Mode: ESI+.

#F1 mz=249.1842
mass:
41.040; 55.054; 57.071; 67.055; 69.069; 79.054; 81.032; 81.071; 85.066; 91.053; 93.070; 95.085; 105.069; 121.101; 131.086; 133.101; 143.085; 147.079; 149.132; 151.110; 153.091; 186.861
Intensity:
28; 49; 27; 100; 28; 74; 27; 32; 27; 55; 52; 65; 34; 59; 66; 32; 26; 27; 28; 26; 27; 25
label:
-; C4H7+; C4H9+; C5H7+; C5H9+; C6H7+; C5H5O+; C6H9+; C5H9O+; C7H7+; C7H9+; C7H11+; C8H9+; C9H13+; C10H11+; C10H13+; -; C10H11O+; C11H17+; -; C9H13O2+ (loss of C7H12); -
Which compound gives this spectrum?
A weak lead: FA 16:4, C16H24O2, [M+H]+. Confidence 0.56.

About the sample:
Sample origin: Homo sapiens
Acquired on: 6545 Q-TOF LC/MS
Project: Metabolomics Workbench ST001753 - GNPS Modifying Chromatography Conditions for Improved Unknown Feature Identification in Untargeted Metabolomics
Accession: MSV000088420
